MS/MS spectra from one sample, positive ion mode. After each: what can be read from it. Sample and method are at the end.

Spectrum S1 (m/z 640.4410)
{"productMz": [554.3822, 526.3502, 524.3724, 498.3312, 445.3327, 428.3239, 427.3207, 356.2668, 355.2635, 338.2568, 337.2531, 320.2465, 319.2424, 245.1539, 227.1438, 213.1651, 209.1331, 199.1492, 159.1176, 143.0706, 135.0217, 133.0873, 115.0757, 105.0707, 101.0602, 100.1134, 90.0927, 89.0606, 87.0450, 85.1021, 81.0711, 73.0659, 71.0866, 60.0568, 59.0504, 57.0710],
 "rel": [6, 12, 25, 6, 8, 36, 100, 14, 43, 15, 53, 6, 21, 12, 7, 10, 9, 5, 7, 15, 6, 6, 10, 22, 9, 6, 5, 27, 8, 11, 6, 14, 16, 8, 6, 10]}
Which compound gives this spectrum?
Tentative composition C35H62NO9+. Retention time: 910 s.
Peak assignments: m/z 526.3502 C29H50O8+•; m/z 445.3327 C28H45O4+; m/z 337.2531 C24H33O+; m/z 319.2424 C24H31+; m/z 245.1539 C16H21O2+; m/z 227.1438 C16H19O+; m/z 213.1651 C16H21+; m/z 209.1331 C16H17+; m/z 199.1492 C15H19+; m/z 159.1176 C12H15+; m/z 115.0757 C6H11O2+; m/z 105.0707 C8H9+; m/z 101.0602 C5H9O2+; m/z 100.1134 C6H14N+; m/z 90.0927 C4H12NO+; m/z 87.0450 C4H7O2+; m/z 85.1021 C6H13+; m/z 81.0711 C6H9+; m/z 73.0659 C4H9O+; m/z 71.0866 C5H11+; m/z 57.0710 C4H9+

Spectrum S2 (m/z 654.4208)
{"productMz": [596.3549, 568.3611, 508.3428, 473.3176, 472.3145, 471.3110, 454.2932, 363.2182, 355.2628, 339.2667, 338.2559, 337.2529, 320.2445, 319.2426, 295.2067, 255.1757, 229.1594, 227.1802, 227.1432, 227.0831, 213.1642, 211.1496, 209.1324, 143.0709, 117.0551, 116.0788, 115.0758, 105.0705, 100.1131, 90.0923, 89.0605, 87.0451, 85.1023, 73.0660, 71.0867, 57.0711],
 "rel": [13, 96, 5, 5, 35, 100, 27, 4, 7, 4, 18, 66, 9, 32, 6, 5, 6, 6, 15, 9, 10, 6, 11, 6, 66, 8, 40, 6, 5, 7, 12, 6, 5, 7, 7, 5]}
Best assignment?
Fragments with one fitting formula: 117.0551 C5H9O3+, 105.0705 C8H9+, 90.0923 C4H12NO+, 89.0605 C4H9O2+, 87.0451 C4H7O2+, 85.1023 C6H13+, 73.0660 C4H9O+, 71.0867 C5H11+. Retention time: 911 s.

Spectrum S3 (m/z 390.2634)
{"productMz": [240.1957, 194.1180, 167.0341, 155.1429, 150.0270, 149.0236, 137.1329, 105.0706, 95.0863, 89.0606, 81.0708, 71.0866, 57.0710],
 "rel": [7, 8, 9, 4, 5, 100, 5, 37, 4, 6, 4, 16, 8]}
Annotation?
Tentative composition C23H36NO4+. Retention time: 912 s.
Peak assignments: m/z 240.1957 C14H26NO2+; m/z 194.1180 C11H16NO2+; m/z 167.0341 C8H7O4+; m/z 155.1429 C10H19O+; m/z 149.0236 C8H5O3+; m/z 137.1329 C10H17+; m/z 105.0706 C8H9+; m/z 95.0863 C7H11+; m/z 81.0708 C6H9+; m/z 71.0866 C5H11+; m/z 57.0710 C4H9+

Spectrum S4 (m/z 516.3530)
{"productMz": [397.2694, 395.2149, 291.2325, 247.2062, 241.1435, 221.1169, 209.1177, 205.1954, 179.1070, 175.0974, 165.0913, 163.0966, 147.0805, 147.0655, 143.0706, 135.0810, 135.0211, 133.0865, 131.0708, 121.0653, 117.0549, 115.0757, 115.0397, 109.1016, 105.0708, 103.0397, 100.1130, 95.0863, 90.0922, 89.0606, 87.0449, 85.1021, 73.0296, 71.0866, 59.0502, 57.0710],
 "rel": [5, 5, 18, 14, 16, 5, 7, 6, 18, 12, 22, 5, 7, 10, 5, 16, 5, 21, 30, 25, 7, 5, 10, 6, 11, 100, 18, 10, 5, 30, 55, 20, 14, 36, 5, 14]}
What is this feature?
Tentatively CCCCCCCCCc1ccc(OCCOCCOCCOCCOCCOCC(=O)O)cc1 or a related isomer (C27H46O8, [M+NH4]+). Retention time: 912 s.
Possible structures for C27H46O8 [M+NH4]+ (probability): 34% CCCCCCCCCc1ccc(OCCOCCOCCOCCOCCOCC(=O)O)cc1; 3% CCCCCCC(C)(C)c1ccc(OCCOCCOCCOCCOCCOCC(=O)O)cc1 (in silico); 63% none of these
Peak assignments: m/z 291.2325 C19H31O2+; m/z 247.2062 C17H27O+; m/z 241.1435 C13H21O4+; m/z 221.1169 C13H17O3+; m/z 209.1177 C12H17O3+; m/z 205.1954 C15H25+; m/z 179.1070 C11H15O2+; m/z 175.0974 C8H15O4+; m/z 165.0913 C10H13O2+; m/z 163.0966 C7H15O4+; m/z 147.0805 C10H11O+; m/z 147.0655 C6H11O4+; m/z 135.0810 C9H11O+; m/z 131.0708 C6H11O3+; m/z 121.0653 C8H9O+; m/z 117.0549 C5H9O3+; m/z 115.0757 C6H11O2+; m/z 115.0397 C5H7O3+; m/z 109.1016 C8H13+; m/z 105.0708 C8H9+; m/z 103.0397 C4H7O3+; m/z 95.0863 C7H11+; m/z 87.0449 C4H7O2+; m/z 85.1021 C6H13+; m/z 73.0296 C3H5O2+; m/z 71.0866 C5H11+; m/z 59.0502 C3H7O+; m/z 57.0710 C4H9+

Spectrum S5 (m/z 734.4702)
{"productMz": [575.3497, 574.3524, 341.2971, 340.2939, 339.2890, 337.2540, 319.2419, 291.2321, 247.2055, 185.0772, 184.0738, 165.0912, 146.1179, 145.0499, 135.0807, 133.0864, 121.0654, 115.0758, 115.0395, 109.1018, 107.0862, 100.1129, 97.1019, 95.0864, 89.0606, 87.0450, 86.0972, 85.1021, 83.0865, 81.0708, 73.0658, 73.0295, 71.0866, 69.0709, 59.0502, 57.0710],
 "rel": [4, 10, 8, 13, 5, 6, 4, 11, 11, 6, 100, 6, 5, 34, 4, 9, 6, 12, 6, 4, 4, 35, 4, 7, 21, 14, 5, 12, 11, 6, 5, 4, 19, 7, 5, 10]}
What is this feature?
Fragments with one fitting formula: 121.0654 C8H9O+, 115.0758 C6H11O2+, 115.0395 C5H7O3+, 100.1129 C6H14N+, 95.0864 C7H11+, 89.0606 C4H9O2+, 87.0450 C4H7O2+, 85.1021 C6H13+, 83.0865 C6H11+, 81.0708 C6H9+, 71.0866 C5H11+, 69.0709 C5H9+, 59.0502 C3H7O+, 57.0710 C4H9+. Retention time: 913 s.

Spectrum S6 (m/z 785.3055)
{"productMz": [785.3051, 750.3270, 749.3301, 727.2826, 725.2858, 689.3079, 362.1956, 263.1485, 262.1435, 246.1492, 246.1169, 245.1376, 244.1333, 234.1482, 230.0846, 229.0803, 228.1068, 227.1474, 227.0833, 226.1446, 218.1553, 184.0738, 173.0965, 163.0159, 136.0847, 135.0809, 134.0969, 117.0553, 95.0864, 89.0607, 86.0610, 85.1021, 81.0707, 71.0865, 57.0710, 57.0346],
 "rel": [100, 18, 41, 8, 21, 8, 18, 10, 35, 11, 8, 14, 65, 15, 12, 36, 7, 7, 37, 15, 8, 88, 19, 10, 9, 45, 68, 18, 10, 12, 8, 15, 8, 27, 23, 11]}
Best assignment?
Neutral losses: HCl to 749.3301, C2H4O2 to 725.2858. Fragments with one fitting formula: 134.0969 C9H12N+, 117.0553 C5H9O3+, 95.0864 C7H11+, 89.0607 C4H9O2+, 86.0610 C4H8NO+, 85.1021 C6H13+, 81.0707 C6H9+, 71.0865 C5H11+, 57.0710 C4H9+, 57.0346 C3H5O+. Retention time: 918 s.

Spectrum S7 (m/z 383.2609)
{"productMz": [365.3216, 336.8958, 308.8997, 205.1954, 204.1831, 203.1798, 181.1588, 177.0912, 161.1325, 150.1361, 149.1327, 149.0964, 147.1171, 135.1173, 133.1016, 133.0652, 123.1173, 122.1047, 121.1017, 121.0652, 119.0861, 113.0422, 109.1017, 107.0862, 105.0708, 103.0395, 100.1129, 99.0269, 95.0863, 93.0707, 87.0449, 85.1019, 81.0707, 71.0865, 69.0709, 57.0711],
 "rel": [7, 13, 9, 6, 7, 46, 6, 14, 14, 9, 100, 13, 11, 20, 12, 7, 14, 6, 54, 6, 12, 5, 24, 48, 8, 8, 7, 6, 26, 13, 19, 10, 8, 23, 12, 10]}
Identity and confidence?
Tentative formulas, best first: C22H39O3S+ (score 0.86, explains 96%). Under C22H39O3S+: fragments: 205.1954 C15H25+, 203.1798 C15H23+, 181.1588 C12H21O+, 177.0912 C11H13O2+, 161.1325 C12H17+, 149.1327 C11H17+, 149.0964 C10H13O+, 147.1171 C11H15+, 135.1173 C10H15+, 133.1016 C10H13+, 133.0652 C9H9O+, 123.1173 C9H15+, 121.1017 C9H13+, 121.0652 C8H9O+, 119.0861 C9H11+, 113.0422 C6H9S+, 109.1017 C8H13+, 107.0862 C8H11+, 105.0708 C8H9+, 103.0395 C4H7O3+, 99.0269 C5H7S+, 95.0863 C7H11+, 93.0707 C7H9+, 87.0449 C4H7O2+, 85.1019 C6H13+, 81.0707 C6H9+, 71.0865 C5H11+, 69.0709 C5H9+. Retention time: 919 s.

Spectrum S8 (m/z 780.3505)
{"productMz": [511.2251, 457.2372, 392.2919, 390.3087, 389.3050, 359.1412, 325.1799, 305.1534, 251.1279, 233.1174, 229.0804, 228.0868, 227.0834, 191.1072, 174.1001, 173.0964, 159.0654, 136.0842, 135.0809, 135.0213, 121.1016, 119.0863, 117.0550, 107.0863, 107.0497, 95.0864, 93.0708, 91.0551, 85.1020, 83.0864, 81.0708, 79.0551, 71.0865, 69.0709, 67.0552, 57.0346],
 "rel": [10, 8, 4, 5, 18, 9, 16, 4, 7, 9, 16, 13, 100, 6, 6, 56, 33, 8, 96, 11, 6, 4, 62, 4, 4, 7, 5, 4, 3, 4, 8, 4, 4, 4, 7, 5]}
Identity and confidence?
Fragments with one fitting formula: 121.1016 C9H13+, 117.0550 C5H9O3+, 95.0864 C7H11+, 81.0708 C6H9+, 67.0552 C5H7+, 57.0346 C3H5O+. Retention time: 920 s.

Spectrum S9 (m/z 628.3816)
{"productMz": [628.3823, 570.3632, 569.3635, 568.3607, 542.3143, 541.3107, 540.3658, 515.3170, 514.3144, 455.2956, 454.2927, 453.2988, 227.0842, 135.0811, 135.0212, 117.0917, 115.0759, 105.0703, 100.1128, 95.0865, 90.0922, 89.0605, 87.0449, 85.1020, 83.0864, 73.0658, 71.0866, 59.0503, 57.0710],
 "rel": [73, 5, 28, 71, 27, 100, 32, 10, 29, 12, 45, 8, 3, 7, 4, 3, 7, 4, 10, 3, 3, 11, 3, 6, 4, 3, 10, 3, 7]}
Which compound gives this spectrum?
Ion C34H55NNaO8+, likely [M+Na]+ of C34H55NO8; structure open. Retention time: 920 s.

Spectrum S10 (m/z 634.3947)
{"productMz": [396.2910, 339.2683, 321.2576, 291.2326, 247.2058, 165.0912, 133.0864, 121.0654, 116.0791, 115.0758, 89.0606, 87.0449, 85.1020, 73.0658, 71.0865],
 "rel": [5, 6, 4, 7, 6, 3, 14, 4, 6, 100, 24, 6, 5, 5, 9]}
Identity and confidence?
Tentative composition C35H56NO9+. Retention time: 921 s.
Peak assignments: m/z 396.2910 C26H38NO2+; m/z 339.2683 C24H35O+; m/z 291.2326 C19H31O2+; m/z 247.2058 C17H27O+; m/z 121.0654 C8H9O+; m/z 115.0758 C6H11O2+; m/z 87.0449 C4H7O2+; m/z 85.1020 C6H13+; m/z 73.0658 C4H9O+; m/z 71.0865 C5H11+

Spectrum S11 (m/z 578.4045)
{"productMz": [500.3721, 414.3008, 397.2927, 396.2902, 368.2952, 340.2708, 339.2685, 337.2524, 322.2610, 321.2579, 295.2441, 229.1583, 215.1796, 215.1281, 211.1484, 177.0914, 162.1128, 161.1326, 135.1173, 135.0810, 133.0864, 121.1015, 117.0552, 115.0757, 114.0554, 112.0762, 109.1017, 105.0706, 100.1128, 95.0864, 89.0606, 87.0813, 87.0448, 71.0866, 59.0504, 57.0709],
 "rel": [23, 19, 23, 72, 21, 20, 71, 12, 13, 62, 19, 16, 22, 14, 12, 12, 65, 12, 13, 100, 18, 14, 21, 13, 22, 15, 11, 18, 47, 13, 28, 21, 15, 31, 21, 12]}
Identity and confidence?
Fragments with one fitting formula: 161.1326 C12H17+, 135.1173 C10H15+, 121.1015 C9H13+, 117.0552 C5H9O3+, 114.0554 C5H8NO2+, 112.0762 C6H10NO+, 109.1017 C8H13+, 105.0706 C8H9+, 100.1128 C6H14N+, 95.0864 C7H11+, 89.0606 C4H9O2+, 87.0813 C5H11O+, 87.0448 C4H7O2+, 71.0866 C5H11+, 57.0709 C4H9+. Retention time: 922 s.

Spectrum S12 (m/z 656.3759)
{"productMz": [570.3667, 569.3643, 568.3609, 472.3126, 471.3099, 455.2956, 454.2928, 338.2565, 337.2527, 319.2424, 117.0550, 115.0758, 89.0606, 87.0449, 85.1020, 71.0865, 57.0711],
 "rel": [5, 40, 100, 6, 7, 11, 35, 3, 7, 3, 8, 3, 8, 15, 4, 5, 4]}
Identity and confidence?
Fragments with one fitting formula: 117.0550 C5H9O3+, 89.0606 C4H9O2+, 87.0449 C4H7O2+, 71.0865 C5H11+. Retention time: 922 s.

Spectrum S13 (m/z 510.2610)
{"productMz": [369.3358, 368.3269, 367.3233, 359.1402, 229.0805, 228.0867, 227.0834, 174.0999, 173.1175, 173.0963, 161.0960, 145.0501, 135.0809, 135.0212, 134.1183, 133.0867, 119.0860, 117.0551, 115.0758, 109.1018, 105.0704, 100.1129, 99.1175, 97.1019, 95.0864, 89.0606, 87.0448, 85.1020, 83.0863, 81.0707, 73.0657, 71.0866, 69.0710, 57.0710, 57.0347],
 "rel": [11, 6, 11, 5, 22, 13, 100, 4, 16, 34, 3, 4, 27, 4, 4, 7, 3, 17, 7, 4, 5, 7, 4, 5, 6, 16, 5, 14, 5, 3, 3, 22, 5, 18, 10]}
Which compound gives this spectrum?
Fragments with one fitting formula: 133.0867 C6H13O3+, 117.0551 C5H9O3+, 105.0704 C8H9+, 100.1129 C6H14N+, 97.1019 C7H13+, 95.0864 C7H11+, 89.0606 C4H9O2+, 85.1020 C6H13+, 71.0866 C5H11+, 57.0710 C4H9+. Retention time: 922 s.

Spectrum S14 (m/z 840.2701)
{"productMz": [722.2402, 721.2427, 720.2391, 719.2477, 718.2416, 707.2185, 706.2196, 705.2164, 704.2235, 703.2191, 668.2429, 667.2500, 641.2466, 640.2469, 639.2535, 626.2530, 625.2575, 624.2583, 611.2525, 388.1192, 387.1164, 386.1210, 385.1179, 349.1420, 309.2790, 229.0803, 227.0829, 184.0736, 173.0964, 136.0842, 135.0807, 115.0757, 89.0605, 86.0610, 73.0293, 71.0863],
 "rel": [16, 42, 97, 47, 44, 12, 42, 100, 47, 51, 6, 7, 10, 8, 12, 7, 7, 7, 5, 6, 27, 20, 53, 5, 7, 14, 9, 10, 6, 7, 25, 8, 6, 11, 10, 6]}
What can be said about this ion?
Fragments with one fitting formula: 89.0605 C4H9O2+, 86.0610 C4H8NO+, 73.0293 C3H5O2+, 71.0863 C5H11+. Retention time: 923 s.

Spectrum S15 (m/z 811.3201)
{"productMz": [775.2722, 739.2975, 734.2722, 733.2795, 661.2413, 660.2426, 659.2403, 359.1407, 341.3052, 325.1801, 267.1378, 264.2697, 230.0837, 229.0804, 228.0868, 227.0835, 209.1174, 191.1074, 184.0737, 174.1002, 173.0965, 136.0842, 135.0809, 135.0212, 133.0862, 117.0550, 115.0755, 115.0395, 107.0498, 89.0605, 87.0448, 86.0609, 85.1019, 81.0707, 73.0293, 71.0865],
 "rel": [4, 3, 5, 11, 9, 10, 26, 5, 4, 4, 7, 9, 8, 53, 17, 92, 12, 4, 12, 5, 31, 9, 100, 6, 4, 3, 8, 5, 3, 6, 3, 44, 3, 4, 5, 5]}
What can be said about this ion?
Neutral losses: C6H6 to 733.2795. Fragments with one fitting formula: 89.0605 C4H9O2+, 86.0609 C4H8NO+, 73.0293 C3H5O2+, 71.0865 C5H11+. Retention time: 923 s.

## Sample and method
Organism: Fusarium fujikuroi
Acquired on: Q Exactive
Study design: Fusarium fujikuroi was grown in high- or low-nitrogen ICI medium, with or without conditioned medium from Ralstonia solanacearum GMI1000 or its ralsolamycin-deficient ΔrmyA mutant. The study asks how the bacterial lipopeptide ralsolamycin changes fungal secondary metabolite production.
Material: culture extract
Treatment: unconditioned medium control
Medium: high-nitrogen ICI medium (60 mM NH4NO3)
Study: Fusarium
